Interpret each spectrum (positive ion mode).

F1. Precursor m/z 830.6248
133.0863 (Intensität 105) [C6H13O3+] 311.2943 (Intensität 999) [C20H39O2+] 312.2966 (Intensität 233) 830.6128 (Intensität 52) [C42H88NO14+ (precursor)]
ID: [M+NH4]+ of C42H84O14; probably CCCCCCCCCCCCCCCCCC(=O)OCCOCCOCCOCCOCCOCCOCCOCCOCCOCCOCCOCCO or a near isomer. Class: Fatty Acyls. Retention 9.2 min.
Candidates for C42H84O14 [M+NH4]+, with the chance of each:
- CCCCCCCCCCCCCCCCCC(=O)OCCOCCOCCOCCOCCOCCOCCOCCOCCOCCOCCOCCO: 72%
- not listed: 28%

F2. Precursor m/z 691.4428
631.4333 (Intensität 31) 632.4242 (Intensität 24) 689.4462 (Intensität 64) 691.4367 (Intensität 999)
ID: Tentative composition C34H68KO11+. Another ion of the same compound would help confirm this. Retention 8.6 min.

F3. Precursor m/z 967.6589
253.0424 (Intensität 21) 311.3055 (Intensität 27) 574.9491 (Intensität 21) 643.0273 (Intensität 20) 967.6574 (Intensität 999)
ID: Tentative composition C48H96NaO17+. Another ion of the same compound would help confirm this. Retention 9.0 min.

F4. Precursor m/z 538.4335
283.2634 (Intensität 999) [C18H35O2+] 284.2645 (Intensität 220) 285.2676 (Intensität 50)
ID: [M+NH4]+ of C28H56O8; probably CCCCCCCCCCCCCCCC(=O)OCCOCCOCCOCCOCCOCCO or a near isomer. Class: Fatty Acyls. Retention 8.7 min.
Candidates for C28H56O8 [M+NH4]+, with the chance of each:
- CCCCCCCCCCCCCCCC(=O)OCCOCCOCCOCCOCCOCCO: 72%
- not listed: 28%

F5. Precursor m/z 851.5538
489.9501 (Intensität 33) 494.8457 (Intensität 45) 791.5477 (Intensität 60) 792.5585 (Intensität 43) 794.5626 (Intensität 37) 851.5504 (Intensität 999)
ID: Tentative composition C42H84KO14+. Another ion of the same compound would help confirm this. Retention 9.2 min.

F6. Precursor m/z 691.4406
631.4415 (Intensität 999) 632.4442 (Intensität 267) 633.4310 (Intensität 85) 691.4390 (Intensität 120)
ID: Tentative composition C34H68KO11+. Another ion of the same compound would help confirm this. Retention 8.6 min.

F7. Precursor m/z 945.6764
133.0847 (Intensität 146) [C6H13O3+] 177.1107 (Intensität 91) [C8H17O4+] 309.2870 (Intensität 48) 311.2932 (Intensität 999) [C20H39O2+] 312.2952 (Intensität 131) 355.3177 (Intensität 44) [C22H43O3+]
ID: Tentative composition C48H97O17+. Retention 9.1 min.

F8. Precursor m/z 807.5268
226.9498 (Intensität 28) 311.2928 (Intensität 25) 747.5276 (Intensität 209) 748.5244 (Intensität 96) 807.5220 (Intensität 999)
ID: Tentative composition C40H80KO13+. Another ion of the same compound would help confirm this. Retention 9.2 min.

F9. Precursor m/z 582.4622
283.2629 (Intensität 999) [C18H35O2+] 284.2662 (Intensität 159)
ID: [M+NH4]+ of C30H60O9; probably CCCCCCCCCCCCCCCC(=O)OCCOCCOCCOCCOCCOCCOCCO or a near isomer. Class: Fatty Acyls. Retention 8.6 min.
Candidates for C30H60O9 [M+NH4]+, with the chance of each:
- CCCCCCCCCCCCCCCC(=O)OCCOCCOCCOCCOCCOCCOCCO: 75%
- not listed: 25%

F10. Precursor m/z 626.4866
283.2631 (Intensität 999) [C18H35O2+] 284.2661 (Intensität 207) 623.0300 (Intensität 49)
ID: [M+NH4]+ of C32H64O10; probably CCCCCCCCCCCCCCCC(=O)OCCOCCOCCOCCOCCOCCOCCOCCO or a near isomer. Class: Fatty Acyls. Retention 8.6 min.
Candidates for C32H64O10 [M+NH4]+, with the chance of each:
- CCCCCCCCCCCCCCCC(=O)OCCOCCOCCOCCOCCOCCOCCOCCO: 78%
- not listed: 22%

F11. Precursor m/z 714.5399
133.0844 (Intensität 63) [C6H13O3+] 177.1120 (Intensität 41) [C8H17O4+] 283.2623 (Intensität 999) [C18H35O2+] 284.2667 (Intensität 200)
ID: [M+NH4]+ of C36H72O12; probably CCCCCCCCCCCCCCCC(=O)OCCOCCOCCOCCOCCOCCOCCOCCOCCOCCO or a near isomer. Class: Fatty Acyls. Retention 8.5 min.
Candidates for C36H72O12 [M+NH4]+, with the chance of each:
- CCCCCCCCCCCCCCCC(=O)OCCOCCOCCOCCOCCOCCOCCOCCOCCOCCO: 74%
- not listed: 26%

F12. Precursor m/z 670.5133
133.0863 (Intensität 43) [C6H13O3+] 283.2622 (Intensität 999) [C18H35O2+] 284.2661 (Intensität 198)
ID: [M+NH4]+ of C34H68O11; probably CCCCCCCCCCCCCCCC(=O)OCCOCCOCCOCCOCCOCCOCCOCCOCCO or a near isomer. Class: Fatty Acyls. Retention 8.5 min.
Candidates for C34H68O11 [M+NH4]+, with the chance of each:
- CCCCCCCCCCCCCCCC(=O)OCCOCCOCCOCCOCCOCCOCCOCCOCCO: 71%
- not listed: 29%

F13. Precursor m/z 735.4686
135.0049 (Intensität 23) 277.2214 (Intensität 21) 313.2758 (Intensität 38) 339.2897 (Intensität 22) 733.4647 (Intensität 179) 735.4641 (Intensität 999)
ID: Composition C36H72KO12+; not identified further. Another ion of the same compound would help confirm this. Retention 8.5 min.

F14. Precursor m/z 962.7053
133.0873 (Intensität 198) [C6H13O3+] 177.1162 (Intensität 117) 235.0779 (Intensität 83) 311.2939 (Intensität 999) [C20H39O2+] 312.3049 (Intensität 215) 355.3171 (Intensität 74) [C22H43O3+] 443.3708 (Intensität 82) 962.7061 (Intensität 184) [C48H100NO17+ (precursor)]
ID: C48H100NO17+; most likely C48H96O17 as [M+NH4]+. No structure assigned. Retention 9.1 min.
Candidates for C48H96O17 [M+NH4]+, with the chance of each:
- CCCCCCCCCCCCCCCCCC(=O)OCCOCCOCCOCCOCCOCCOCCOCCOCCOCCOCCOCCOCCOCCOCCO (in silico): 16%
- not listed: 84%

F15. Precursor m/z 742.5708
133.0855 (Intensität 63) [C6H13O3+] 177.1113 (Intensität 57) [C8H17O4+] 311.2933 (Intensität 999) [C20H39O2+] 312.2970 (Intensität 234)
ID: [M+NH4]+ of C38H76O12; a weak lead is CCCCCCCCCCCCCCCCCC(=O)OCCOCCOCCOCCOCCOCCOCCOCCOCCOCCO or something close to it. Class: Fatty Acyls. Retention 9.2 min.
Candidates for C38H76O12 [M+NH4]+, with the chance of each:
- CCCCCCCCCCCCCCCCCC(=O)OCCOCCOCCOCCOCCOCCOCCOCCOCCOCCO: 69%
- not listed: 31%

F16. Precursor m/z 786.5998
133.0853 (Intensität 66) [C6H13O3+] 177.1122 (Intensität 46) [C8H17O4+] 311.2942 (Intensität 999) [C20H39O2+] 312.2964 (Intensität 196)
ID: [M+NH4]+ of C40H80O13; a weak lead is CCCCCCCCCCCCCCCCCC(=O)OCCOCCOCCOCCOCCOCCOCCOCCOCCOCCOCCO or something close to it. Class: Fatty Acyls. Retention 9.2 min.
Candidates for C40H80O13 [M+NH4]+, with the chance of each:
- CCCCCCCCCCCCCCCCCC(=O)OCCOCCOCCOCCOCCOCCOCCOCCOCCOCCOCCO: 68%
- not listed: 32%

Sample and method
MS platform: maXis
Sample: treatment: Chenodeoxycholic acid; time: 0 h; setting: bioreactor
Dataset: Bile Acid Bioreactor Samples
